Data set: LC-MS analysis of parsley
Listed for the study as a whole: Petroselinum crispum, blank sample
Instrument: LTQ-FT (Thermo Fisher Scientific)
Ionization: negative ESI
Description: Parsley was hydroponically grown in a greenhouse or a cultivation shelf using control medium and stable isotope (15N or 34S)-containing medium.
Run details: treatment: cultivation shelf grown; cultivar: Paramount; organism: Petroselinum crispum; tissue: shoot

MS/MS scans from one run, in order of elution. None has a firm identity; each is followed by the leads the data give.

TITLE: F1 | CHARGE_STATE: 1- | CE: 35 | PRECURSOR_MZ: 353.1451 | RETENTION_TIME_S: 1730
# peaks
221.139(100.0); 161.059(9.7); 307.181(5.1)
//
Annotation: Ion formula probably C14H25O10-. Confidence 0.69.
Peaks: 221.139 C10H21O5-

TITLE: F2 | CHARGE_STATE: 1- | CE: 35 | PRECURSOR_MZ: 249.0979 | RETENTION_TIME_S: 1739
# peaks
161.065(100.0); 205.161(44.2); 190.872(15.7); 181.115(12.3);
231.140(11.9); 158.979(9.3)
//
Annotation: Ion formula probably C10H17O7-.

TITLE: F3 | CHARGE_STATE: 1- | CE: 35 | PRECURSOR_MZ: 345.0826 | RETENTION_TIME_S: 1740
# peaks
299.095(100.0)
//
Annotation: Tentative formulas, best first: C18H18ClN2OS-, score 0.11. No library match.

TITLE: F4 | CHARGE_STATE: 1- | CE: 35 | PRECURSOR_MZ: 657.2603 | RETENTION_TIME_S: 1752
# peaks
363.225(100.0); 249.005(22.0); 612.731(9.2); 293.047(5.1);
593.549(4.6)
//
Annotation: Tentative formulas, best first: C40H37N2O7-, score 0.40. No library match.

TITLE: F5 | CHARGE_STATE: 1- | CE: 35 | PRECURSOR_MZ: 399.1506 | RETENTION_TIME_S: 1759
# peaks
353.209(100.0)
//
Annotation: Ion formula probably C15H27O12-. Another ion of the same compound would help confirm this. Some main peaks are unassigned, so the spectrum may be mixed.

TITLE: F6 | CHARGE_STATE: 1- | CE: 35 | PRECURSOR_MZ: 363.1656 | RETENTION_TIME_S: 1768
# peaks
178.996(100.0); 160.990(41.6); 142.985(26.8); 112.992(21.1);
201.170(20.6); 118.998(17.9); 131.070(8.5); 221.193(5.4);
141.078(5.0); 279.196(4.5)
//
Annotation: Ion formula probably C16H27O9-. Another ion of the same compound would help confirm this. Some main peaks are unassigned, so the spectrum may be mixed.

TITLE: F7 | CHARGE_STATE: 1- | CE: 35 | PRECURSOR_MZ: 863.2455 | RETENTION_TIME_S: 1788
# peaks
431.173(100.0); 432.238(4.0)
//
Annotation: Ion formula probably C36H47O24-. This scan alone may not settle the call. Confidence 0.84.
Peaks: 431.173 C23H27O8-

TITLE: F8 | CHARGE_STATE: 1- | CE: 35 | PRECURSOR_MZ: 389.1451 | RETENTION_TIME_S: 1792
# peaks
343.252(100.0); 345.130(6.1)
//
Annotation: Ion formula probably C17H25O10-. Another ion of the same compound would help confirm this. Some main peaks are unassigned, so the spectrum may be mixed.

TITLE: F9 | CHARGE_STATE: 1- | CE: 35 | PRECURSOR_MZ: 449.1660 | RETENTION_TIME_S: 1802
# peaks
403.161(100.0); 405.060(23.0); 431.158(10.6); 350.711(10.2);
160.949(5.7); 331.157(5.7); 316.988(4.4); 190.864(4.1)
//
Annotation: Ion formula probably C19H29O12-. Confidence 0.80.
Peaks: 403.161 C18H27O10- loss of CH2O2

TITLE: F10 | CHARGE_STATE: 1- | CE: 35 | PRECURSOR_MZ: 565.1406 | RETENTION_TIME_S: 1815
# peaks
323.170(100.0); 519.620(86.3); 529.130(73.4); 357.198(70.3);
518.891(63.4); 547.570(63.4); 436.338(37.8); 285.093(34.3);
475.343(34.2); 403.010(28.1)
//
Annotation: Ion formula probably C22H29O17-. Some main peaks are unassigned, so the spectrum may be mixed.

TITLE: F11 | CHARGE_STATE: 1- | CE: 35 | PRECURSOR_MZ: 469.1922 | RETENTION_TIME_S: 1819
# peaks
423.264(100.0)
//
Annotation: Ion formula probably C19H33O13-. Another ion of the same compound would help confirm this. Some main peaks are unassigned, so the spectrum may be mixed.

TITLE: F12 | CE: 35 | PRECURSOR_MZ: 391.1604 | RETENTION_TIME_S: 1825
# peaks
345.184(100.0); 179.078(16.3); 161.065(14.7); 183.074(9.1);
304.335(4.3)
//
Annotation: Ion formula probably C17H27O10-. Another ion of the same compound would help confirm this. Some main peaks are unassigned, so the spectrum may be mixed.

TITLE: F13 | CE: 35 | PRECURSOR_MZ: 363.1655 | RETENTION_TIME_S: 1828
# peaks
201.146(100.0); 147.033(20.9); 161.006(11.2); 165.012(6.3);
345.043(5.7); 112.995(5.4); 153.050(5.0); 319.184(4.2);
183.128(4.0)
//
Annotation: Ion formula probably C16H27O9-. Another ion of the same compound would help confirm this. Some main peaks are unassigned, so the spectrum may be mixed.

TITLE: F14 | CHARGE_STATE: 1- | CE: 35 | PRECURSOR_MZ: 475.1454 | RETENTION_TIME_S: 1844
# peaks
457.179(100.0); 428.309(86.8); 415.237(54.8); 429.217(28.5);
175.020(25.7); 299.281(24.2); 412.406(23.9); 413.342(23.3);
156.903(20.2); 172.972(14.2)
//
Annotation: Ion formula probably C20H27O13-. Some main peaks are unassigned, so the spectrum may be mixed.

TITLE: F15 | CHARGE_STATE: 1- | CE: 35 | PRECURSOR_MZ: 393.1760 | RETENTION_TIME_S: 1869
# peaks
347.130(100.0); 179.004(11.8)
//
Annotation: Ion formula probably C17H29O10-. Another ion of the same compound would help confirm this. Some main peaks are unassigned, so the spectrum may be mixed.

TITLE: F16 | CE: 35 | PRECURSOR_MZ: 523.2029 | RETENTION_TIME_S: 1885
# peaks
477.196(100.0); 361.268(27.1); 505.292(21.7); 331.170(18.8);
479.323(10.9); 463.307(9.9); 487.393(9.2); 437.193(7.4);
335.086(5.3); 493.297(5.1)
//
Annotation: Ion formula probably C22H35O14-. Confidence 0.81.
Peaks: 477.196 C21H33O12- loss of CH2O2

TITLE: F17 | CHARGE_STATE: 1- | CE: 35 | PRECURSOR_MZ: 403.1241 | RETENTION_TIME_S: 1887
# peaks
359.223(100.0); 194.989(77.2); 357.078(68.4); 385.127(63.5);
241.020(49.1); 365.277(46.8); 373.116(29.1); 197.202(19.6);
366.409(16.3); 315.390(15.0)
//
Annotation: Ion formula probably C17H23O11-. Some main peaks are unassigned, so the spectrum may be mixed.

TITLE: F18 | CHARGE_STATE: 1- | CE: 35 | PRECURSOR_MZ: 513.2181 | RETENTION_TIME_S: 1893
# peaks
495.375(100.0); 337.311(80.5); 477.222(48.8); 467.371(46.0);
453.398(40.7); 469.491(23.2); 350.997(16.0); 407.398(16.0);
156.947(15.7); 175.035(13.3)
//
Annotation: Ion formula probably C21H37O14-. Some main peaks are unassigned, so the spectrum may be mixed.

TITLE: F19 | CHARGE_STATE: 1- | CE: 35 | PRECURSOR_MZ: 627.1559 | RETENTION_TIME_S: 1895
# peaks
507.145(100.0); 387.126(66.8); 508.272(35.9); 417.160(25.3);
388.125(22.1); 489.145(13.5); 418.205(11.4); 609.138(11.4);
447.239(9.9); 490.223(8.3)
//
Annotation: Ion formula probably C27H31O17-. This scan alone may not settle the call. Some main peaks are unassigned, so the spectrum may be mixed.

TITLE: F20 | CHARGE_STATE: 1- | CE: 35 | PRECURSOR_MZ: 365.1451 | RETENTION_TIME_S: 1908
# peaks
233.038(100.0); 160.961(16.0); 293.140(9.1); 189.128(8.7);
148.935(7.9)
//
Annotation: Ion formula probably C15H25O10-. Another ion of the same compound would help confirm this. Some main peaks are unassigned, so the spectrum may be mixed.

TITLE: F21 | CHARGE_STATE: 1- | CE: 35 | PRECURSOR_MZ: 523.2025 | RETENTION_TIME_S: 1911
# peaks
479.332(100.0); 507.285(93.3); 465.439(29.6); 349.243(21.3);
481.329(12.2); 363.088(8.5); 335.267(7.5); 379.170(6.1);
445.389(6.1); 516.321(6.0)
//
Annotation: Ion formula probably C22H35O14-. This scan alone may not settle the call. Some main peaks are unassigned, so the spectrum may be mixed.

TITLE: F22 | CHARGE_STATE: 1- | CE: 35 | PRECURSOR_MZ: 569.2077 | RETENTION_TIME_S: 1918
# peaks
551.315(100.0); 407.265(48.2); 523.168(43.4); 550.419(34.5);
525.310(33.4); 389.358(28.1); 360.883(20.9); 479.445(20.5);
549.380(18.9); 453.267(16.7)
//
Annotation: Ion formula probably C23H37O16-. Another ion of the same compound would help confirm this. Some main peaks are unassigned, so the spectrum may be mixed.

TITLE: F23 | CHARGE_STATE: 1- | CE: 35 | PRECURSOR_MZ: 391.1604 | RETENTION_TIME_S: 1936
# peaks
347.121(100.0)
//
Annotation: Ion formula probably C17H27O10-. This scan alone may not settle the call. Some main peaks are unassigned, so the spectrum may be mixed.

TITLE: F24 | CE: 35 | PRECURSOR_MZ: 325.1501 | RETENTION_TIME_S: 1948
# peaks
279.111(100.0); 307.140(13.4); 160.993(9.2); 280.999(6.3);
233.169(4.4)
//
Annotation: Mass differences fit H2O to 307.140. Tentative formulas, best first: C14H21N4O5-, score 0.10. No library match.

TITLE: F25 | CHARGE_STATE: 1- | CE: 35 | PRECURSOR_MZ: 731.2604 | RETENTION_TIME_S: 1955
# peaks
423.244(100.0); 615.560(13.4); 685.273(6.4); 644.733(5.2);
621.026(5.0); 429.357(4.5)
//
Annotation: Tentative formulas, best first: C34H43N4O12S-, score 0.11. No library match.

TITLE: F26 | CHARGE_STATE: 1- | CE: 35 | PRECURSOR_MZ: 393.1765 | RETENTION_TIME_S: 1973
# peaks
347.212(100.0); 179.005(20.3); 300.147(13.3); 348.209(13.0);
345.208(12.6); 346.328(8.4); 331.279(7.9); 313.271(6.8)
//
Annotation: Ion formula probably C17H29O10-. This scan alone may not settle the call. Some main peaks are unassigned, so the spectrum may be mixed.

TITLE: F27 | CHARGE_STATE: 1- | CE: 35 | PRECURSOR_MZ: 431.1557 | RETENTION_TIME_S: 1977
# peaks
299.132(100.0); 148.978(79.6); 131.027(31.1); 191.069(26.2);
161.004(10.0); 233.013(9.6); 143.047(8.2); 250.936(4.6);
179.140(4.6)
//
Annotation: Ion formula probably C19H27O11-. Another ion of the same compound would help confirm this. Some main peaks are unassigned, so the spectrum may be mixed.

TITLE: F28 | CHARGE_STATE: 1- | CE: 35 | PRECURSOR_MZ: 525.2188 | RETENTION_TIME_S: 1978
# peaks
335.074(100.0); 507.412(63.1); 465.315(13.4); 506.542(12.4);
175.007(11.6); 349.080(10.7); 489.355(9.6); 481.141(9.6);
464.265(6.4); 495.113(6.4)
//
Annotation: Ion formula probably C22H37O14-. Another ion of the same compound would help confirm this. Some main peaks are unassigned, so the spectrum may be mixed.

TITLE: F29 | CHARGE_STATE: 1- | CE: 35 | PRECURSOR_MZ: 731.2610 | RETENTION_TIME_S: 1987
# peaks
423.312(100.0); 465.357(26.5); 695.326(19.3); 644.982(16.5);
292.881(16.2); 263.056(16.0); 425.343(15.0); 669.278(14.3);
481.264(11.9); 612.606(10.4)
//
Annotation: Tentative formulas, best first: C24H52N4O15PS2-, score 0.19. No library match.

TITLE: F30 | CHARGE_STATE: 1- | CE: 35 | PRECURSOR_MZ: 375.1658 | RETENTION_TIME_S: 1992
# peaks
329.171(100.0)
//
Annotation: Ion formula probably C17H27O9-. This scan alone may not settle the call. Some main peaks are unassigned, so the spectrum may be mixed.

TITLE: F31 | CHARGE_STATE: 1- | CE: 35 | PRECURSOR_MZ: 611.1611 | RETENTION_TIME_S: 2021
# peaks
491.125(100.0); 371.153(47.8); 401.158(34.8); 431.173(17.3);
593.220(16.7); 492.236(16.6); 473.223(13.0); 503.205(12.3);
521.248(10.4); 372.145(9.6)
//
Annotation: Ion formula probably C27H31O16-. This scan alone may not settle the call. Some main peaks are unassigned, so the spectrum may be mixed.

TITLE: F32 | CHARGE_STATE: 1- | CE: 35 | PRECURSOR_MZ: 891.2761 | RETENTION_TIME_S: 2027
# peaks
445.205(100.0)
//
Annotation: Ion formula probably C38H51O24-. This scan alone may not settle the call.

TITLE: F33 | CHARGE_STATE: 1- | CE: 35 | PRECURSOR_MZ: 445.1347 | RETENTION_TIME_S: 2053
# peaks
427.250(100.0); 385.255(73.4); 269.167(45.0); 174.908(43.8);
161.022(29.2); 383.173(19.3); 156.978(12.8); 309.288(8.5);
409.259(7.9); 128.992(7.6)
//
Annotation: Ion formula probably C17H26NaO12-. Another ion of the same compound would help confirm this. Some main peaks are unassigned, so the spectrum may be mixed.

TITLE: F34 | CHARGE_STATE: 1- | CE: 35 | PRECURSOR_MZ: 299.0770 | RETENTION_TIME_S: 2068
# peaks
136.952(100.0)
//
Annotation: Ion formula probably C13H15O8-. This scan alone may not settle the call. Some main peaks are unassigned, so the spectrum may be mixed.
